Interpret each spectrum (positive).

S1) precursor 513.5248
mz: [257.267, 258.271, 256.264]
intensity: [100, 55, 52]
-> Best ion formula, uncertain: C32H67N2O2+. What was isolated is the M+2 isotope of that ion. RT 8.7 min.

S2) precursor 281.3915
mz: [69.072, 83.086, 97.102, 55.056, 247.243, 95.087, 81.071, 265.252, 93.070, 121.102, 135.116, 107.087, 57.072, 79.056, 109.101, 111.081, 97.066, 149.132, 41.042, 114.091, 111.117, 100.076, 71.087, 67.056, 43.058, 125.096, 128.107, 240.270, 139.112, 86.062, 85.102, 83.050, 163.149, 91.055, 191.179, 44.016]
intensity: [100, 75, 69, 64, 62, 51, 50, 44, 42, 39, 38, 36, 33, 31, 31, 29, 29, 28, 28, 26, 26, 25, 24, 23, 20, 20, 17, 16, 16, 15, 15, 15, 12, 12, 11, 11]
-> Fragments with one fitting formula: 81.071 C6H9+, 79.056 C6H7+, 71.087 C5H11+, 67.056 C5H7+. RT 8.8 min.

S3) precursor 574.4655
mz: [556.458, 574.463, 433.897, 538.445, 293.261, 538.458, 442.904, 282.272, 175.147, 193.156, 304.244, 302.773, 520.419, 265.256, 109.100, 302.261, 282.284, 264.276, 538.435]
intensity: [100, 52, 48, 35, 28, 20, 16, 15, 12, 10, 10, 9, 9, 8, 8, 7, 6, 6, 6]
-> Best ion formula, uncertain: C32H64NO7+. (p = 0.53). RT 8.8 min.
Candidates for C32H63NO7 [M+H]+, with the chance of each: CC(CCCCCCCCCCCCCCCCCCCC(O)CC(=O)NCCO)OC1OC(C)C(O)CC1O (0.27); CC(CCCCCCCCCCCCCCCCCCC(O)C(C)C(=O)NCCO)OC1OC(C)C(O)CC1O (0.08); CC1OC(OCCCCCCCCCCCCCCCCCCCCCC(O)CC(=O)NCCO)C(O)CC1O (in silico) (0.03); something else (0.62)
Fragment ions: 574.463 = C32H64NO7+ (precursor); 556.458 = C32H62NO6+ loss of H2O; 538.445 = C32H60NO5+ loss of 2 H2O; 520.419 = C28H58NO7+ loss of C4H6; 175.147 = C13H19+; 109.100 = C8H13+

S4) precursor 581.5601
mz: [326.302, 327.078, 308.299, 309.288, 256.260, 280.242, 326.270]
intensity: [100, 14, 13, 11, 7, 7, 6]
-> Best ion formula, uncertain: C36H73N2O3+. Another ion of the same compound would help confirm this. (p = 0.86). RT 8.7 min.
Fragment ions: 326.302 = C20H40NO2+; 326.270 = C19H36NO3+; 309.288 = C19H37N2O+

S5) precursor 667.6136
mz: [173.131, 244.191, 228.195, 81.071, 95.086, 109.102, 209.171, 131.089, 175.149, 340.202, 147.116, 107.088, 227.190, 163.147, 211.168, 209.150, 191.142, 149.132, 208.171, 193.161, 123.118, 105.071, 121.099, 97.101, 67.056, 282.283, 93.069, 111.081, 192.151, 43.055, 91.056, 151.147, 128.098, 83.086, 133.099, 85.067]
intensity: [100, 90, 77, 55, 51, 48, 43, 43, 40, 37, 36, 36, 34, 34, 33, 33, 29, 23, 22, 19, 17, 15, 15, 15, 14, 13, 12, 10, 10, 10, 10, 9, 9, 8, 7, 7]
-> Fragments with one fitting formula: 123.118 C9H15+, 109.102 C8H13+, 97.101 C7H13+, 95.086 C7H11+, 83.086 C6H11+, 81.071 C6H9+, 67.056 C5H7+, 43.055 C3H7+. RT 8.8 min.

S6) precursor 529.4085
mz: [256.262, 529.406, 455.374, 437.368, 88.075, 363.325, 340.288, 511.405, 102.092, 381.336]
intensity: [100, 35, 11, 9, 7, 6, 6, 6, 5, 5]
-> Best ion formula, uncertain: C30H57O7+. This scan alone may not settle the call. Much of the strong signal is not assigned to this ion. RT 8.7 min.

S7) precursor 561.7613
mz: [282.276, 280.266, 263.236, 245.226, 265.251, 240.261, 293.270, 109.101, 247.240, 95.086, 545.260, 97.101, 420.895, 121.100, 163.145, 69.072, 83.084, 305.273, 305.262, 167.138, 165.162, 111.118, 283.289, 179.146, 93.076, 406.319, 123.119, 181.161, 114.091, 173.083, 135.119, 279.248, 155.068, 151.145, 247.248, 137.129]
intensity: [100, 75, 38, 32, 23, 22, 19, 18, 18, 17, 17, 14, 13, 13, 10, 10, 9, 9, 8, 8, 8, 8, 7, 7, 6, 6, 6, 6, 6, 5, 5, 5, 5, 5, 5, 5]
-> Fragments with one fitting formula: 111.118 C8H15+, 97.101 C7H13+, 95.086 C7H11+. RT 8.8 min.

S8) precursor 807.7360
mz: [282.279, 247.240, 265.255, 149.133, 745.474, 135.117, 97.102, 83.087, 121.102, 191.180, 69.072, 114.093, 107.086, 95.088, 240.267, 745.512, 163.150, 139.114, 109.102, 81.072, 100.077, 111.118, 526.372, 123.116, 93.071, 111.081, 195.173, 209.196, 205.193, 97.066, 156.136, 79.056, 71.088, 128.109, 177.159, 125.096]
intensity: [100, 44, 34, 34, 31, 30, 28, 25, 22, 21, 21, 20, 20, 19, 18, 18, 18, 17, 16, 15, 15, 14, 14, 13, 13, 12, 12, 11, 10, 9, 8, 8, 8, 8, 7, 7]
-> Fragments with one fitting formula: 163.150 C12H19+, 121.102 C9H13+, 114.093 C6H12NO+, 111.118 C8H15+, 109.102 C8H13+, 107.086 C8H11+, 97.102 C7H13+, 97.066 C6H9O+, 93.071 C7H9+, 81.072 C6H9+, 79.056 C6H7+. RT 8.7 min.

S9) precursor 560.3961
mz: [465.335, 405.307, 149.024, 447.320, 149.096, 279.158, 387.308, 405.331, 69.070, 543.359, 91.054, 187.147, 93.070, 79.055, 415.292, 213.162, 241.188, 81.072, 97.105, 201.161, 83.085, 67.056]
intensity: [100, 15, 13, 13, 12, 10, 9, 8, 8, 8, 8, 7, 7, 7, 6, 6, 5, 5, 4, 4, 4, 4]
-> Best ion formula, uncertain: C33H54NO6+. (p = 0.77). RT 8.8 min.
Fragment ions: 465.335 = C31H45O3+ loss of C2H9NO3; 387.308 = C22H43O5+; 279.158 = C16H23O4+; 213.162 = C16H21+; 187.147 = C14H19+; 149.096 = C10H13O+; 149.024 = C8H5O3+; 93.070 = C7H9+; 91.054 = C7H7+; 83.085 = C6H11+; 79.055 = C6H7+; 69.070 = C5H9+

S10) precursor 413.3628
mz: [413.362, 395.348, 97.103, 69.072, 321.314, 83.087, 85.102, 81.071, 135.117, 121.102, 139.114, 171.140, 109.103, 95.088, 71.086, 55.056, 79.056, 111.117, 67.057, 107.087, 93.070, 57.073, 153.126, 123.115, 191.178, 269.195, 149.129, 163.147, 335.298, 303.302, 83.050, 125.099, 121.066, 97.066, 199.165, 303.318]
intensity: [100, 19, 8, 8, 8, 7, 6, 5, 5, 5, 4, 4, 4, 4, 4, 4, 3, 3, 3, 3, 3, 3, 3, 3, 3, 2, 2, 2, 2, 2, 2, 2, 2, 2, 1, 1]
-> Composition C25H49O4+; not identified further. (p = 1.00). RT 8.7 min.
Fragment ions: 413.362 = C25H49O4+ (precursor); 395.348 = C25H47O3+ loss of H2O; 335.298 = C22H39O2+ loss of C3H10O2; 321.314 = C22H41O+ loss of C3H8O3; 303.302 = C22H39+; 191.178 = C14H23+; 171.140 = C10H19O2+; 163.147 = C12H19+; 153.126 = C10H17O+; 135.117 = C10H15+; 121.102 = C9H13+; 121.066 = C8H9O+; 111.117 = C8H15+; 107.087 = C8H11+; 97.066 = C6H9O+; 93.070 = C7H9+; 85.102 = C6H13+; 83.087 = C6H11+; 83.050 = C5H7O+; 81.071 = C6H9+; 71.086 = C5H11+; 69.072 = C5H9+; 55.056 = C4H7+

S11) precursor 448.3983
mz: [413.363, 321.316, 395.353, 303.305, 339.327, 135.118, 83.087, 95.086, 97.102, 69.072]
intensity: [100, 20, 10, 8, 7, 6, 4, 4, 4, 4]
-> Tentatively the lipid MG 22:0;O (C25H50O5, [M+NH4]+). (p = 0.67). RT 8.6 min.
Fragment ions: 413.363 = C25H49O4+ loss of H2O + NH3; 395.353 = C25H47O3+ loss of 2 H2O + NH3; 339.327 = C22H43O2+; 321.316 = C22H41O+; 303.305 = C22H39+; 135.118 = C10H15+; 97.102 = C7H13+; 95.086 = C7H11+; 83.087 = C6H11+

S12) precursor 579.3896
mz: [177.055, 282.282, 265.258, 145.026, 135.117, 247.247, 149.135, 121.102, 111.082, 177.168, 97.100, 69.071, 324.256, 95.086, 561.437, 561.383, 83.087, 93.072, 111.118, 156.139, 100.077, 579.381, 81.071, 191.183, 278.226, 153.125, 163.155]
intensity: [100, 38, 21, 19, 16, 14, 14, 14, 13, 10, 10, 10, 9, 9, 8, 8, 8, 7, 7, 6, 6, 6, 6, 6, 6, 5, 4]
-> Likely formula C33H54O8 ([M+H]+, ion C33H55O8+). (p = 0.78). RT 8.7 min.
Fragment ions: 561.383 = C33H53O7+ loss of H2O; 177.055 = C10H9O3+; 135.117 = C10H15+; 121.102 = C9H13+; 111.118 = C8H15+; 111.082 = C7H11O+; 97.100 = C7H13+; 95.086 = C7H11+; 83.087 = C6H11+; 81.071 = C6H9+; 69.071 = C5H9+

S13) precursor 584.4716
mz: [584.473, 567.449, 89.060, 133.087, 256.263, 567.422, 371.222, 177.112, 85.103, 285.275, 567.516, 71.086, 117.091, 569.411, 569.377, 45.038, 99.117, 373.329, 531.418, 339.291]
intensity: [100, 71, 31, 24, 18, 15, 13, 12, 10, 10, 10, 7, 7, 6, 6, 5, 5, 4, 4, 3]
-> Best ion formula, uncertain: C30H66NO9+. (p = 0.75). RT 8.7 min.
Fragment ions: 584.473 = C30H66NO9+ (precursor); 567.449 = C30H63O9+ loss of NH3; 256.263 = C16H34NO+; 177.112 = C8H17O4+; 133.087 = C6H13O3+; 117.091 = C6H13O2+; 99.117 = C7H15+; 89.060 = C4H9O2+; 71.086 = C5H11+

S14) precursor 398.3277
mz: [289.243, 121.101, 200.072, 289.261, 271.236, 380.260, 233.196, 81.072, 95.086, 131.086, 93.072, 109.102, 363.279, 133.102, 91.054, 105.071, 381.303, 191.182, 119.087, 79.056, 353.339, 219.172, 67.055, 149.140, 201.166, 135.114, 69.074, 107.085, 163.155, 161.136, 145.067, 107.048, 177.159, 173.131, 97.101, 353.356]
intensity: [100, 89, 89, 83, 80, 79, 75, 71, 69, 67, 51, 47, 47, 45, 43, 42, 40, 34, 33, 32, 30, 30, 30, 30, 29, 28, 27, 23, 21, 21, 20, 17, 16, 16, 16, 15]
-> Composition C23H44NO4+; not identified further. (p = 0.98). RT 8.7 min.
Fragment ions: 381.303 = C23H41O4+ loss of NH3; 201.166 = C15H21+; 133.102 = C10H13+; 131.086 = C10H11+; 121.101 = C9H13+; 119.087 = C9H11+; 109.102 = C8H13+; 107.085 = C8H11+; 107.048 = C7H7O+; 105.071 = C8H9+; 97.101 = C7H13+; 95.086 = C7H11+; 91.054 = C7H7+; 81.072 = C6H9+; 79.056 = C6H7+; 67.055 = C5H7+

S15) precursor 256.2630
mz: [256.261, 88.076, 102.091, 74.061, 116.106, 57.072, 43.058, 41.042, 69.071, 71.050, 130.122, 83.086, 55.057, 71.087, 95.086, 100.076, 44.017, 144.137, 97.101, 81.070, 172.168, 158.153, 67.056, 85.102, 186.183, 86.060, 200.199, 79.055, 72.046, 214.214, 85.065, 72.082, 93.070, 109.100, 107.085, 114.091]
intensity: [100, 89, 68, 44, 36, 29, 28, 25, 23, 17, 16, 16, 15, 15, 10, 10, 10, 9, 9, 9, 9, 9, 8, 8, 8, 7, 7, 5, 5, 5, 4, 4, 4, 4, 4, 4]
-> Best ion formula, uncertain: C16H34NO+. May be an in-source fragment. (p = 0.80). RT 8.7 min.
Fragment ions: 256.261 = C16H34NO+ (precursor); 172.168 = C10H22NO+ loss of C6H12; 158.153 = C9H20NO+ loss of C7H14; 144.137 = C8H18NO+; 130.122 = C7H16NO+; 116.106 = C6H14NO+; 114.091 = C6H12NO+; 109.100 = C8H13+; 107.085 = C8H11+; 102.091 = C5H12NO+; 100.076 = C5H10NO+; 97.101 = C7H13+; 95.086 = C7H11+; 93.070 = C7H9+; 88.076 = C4H10NO+; 86.060 = C4H8NO+; 85.102 = C6H13+; 85.065 = C5H9O+; 83.086 = C6H11+; 81.070 = C6H9+; 79.055 = C6H7+; 74.061 = C3H8NO+; 72.082 = C4H10N+; 72.046 = C3H6NO+; 71.087 = C5H11+; 71.050 = C4H7O+; 69.071 = C5H9+; 67.056 = C5H7+

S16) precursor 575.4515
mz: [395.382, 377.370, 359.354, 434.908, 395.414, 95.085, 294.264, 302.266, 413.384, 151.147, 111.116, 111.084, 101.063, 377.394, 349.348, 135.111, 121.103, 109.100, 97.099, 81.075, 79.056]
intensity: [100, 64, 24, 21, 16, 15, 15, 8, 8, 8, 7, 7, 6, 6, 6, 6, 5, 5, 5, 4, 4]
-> Best ion formula, uncertain: C32H63O8+. This scan alone may not settle the call. Much of the strong signal is not assigned to this ion. RT 8.8 min.

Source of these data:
Source given for the study: unidentified soil organisms
Instrument: TripleTOF 5600
Study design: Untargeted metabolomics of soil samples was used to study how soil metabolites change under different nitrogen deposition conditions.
Method: positive mode, TripleTOF 5600
Material: soil
Study: Nitrogen deposition soil samples
